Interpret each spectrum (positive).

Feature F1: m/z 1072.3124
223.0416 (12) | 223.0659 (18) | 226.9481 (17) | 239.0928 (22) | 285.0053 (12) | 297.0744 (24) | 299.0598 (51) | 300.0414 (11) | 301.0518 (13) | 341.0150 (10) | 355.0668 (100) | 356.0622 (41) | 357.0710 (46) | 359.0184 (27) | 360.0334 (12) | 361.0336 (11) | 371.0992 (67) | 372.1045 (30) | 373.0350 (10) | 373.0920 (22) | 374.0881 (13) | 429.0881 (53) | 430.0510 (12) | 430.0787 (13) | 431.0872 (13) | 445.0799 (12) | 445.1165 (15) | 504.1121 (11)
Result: Reads as siloxane background ion. This scan alone may not settle the call. (p = 0.93). Elutes at 10.7 min.

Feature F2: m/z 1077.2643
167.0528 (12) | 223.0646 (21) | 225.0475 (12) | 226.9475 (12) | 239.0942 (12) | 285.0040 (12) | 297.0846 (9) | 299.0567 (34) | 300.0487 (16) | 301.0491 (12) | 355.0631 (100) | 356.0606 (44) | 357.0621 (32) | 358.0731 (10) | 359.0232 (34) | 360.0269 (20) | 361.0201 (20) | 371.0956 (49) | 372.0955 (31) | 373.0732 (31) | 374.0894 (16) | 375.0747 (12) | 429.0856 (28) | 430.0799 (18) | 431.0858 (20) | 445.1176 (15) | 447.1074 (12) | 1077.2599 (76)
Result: Reads as siloxane background ion. This scan alone may not settle the call. (p = 0.93). Elutes at 10.7 min.

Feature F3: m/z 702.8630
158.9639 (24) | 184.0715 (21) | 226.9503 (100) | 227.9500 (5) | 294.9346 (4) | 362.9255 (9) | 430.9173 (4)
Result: Reads as salt cluster ion (C7H14O21P2Na9+). This scan alone may not settle the call. (p = 0.64). Elutes at 12.3 min.

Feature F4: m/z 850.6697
176.0593 (2) | 226.9501 (6) | 261.1887 (2) | 299.0598 (3) | 593.4348 (3) = C33H62NaO7+ | 686.5978 (3) | 785.6951 (3) = C47H93O8+ loss of CNNaO | 850.6794 (100) = C48H93NNaO9+ precursor
Result: Ion formula probably C48H93NNaO9+. This ion alone may not settle the call. (p = 0.56). Elutes at 10.9 min.

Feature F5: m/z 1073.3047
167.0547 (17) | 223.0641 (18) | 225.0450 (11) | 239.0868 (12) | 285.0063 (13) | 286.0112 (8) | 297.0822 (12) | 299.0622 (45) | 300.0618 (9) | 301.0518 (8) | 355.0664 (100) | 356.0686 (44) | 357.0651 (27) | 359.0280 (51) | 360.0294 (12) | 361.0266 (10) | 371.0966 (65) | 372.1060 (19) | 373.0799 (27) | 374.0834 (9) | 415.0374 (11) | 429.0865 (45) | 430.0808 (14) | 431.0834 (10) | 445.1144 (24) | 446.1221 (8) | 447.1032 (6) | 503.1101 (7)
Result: Reads as siloxane background ion. (p = 0.95). Elutes at 10.7 min.

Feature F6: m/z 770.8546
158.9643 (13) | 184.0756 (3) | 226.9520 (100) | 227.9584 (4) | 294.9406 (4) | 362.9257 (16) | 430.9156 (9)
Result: Reads as salt cluster ion (C11H7O18F6Na10+). This scan alone may not settle the call. (p = 0.84). Elutes at 12.2 min.

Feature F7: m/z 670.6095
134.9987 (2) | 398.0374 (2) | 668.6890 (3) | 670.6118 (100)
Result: Ion formula probably C44H80NO3+. This scan alone may not settle the call. Elutes at 11.4 min.

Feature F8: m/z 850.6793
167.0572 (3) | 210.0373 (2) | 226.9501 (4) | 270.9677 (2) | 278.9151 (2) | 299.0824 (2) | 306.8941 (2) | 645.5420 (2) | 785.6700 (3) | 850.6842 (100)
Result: Ion formula probably C48H93NNaO9+. This ion alone may not settle the call. Elutes at 10.9 min.

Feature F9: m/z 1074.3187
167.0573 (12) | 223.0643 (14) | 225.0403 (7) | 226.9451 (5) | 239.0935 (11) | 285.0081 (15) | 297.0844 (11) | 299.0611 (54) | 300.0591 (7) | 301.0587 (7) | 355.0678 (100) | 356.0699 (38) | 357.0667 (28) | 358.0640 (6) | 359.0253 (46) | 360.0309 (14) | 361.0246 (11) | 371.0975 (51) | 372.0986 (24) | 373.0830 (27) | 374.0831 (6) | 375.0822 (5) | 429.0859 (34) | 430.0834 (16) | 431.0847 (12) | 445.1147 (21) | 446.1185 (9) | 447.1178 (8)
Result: Reads as siloxane background ion. (p = 0.95). Elutes at 10.6 min.

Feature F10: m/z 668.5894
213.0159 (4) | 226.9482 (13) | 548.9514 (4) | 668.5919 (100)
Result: Ion formula probably C44H78NO3+. This scan alone may not settle the call. Elutes at 10.6 min.

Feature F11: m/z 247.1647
124.0656 (17) | 124.0876 (100) = C6H10N3+ loss of C6H9N3 | 125.0893 (18) | 148.0894 (10) | 149.0979 (5) | 188.0883 (5) | 204.1319 (6)
Result: Ion formula probably C12H19N6+. This scan alone may not settle the call. (p = 0.90). Elutes at 12.2 min.

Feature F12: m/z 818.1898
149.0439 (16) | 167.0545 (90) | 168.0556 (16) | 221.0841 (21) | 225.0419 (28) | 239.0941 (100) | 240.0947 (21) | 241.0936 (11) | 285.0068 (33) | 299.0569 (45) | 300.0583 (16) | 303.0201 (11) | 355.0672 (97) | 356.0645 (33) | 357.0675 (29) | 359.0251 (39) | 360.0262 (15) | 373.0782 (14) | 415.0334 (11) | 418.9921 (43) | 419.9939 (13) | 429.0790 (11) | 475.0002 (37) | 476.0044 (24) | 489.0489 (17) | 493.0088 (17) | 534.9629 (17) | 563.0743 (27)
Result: Reads as siloxane background ion. (p = 0.95). Elutes at 11.0 min.

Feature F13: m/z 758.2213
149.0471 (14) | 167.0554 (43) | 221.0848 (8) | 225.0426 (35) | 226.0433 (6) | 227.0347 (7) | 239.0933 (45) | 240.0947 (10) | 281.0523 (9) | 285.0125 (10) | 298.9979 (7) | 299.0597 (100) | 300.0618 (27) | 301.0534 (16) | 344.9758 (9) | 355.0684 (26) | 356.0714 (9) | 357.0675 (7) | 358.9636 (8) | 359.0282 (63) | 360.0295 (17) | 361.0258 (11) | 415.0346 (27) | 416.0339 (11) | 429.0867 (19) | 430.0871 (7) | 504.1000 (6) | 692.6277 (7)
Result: Reads as siloxane background ion. (p = 0.95). Elutes at 10.9 min.

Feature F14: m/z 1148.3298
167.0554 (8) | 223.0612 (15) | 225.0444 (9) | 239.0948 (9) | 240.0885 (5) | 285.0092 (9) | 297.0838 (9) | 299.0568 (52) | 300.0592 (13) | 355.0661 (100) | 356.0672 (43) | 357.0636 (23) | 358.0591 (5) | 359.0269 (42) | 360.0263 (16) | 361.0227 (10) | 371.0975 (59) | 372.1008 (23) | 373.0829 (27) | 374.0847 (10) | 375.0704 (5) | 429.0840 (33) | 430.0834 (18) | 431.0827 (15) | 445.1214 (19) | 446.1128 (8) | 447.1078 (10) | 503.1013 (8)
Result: Reads as siloxane background ion. (p = 0.95). Elutes at 11.4 min.

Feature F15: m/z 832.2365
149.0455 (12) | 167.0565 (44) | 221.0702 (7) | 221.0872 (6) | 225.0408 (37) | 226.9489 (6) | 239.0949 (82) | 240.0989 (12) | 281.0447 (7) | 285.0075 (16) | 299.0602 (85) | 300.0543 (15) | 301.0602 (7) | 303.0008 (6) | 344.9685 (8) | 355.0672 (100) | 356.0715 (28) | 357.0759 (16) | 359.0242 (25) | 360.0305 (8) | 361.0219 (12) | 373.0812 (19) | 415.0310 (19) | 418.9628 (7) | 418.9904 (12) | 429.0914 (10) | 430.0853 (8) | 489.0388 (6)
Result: Reads as siloxane background ion. (p = 0.95). Elutes at 11.8 min.

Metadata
Source given for the study: animalia
MS platform: maXis
Preparation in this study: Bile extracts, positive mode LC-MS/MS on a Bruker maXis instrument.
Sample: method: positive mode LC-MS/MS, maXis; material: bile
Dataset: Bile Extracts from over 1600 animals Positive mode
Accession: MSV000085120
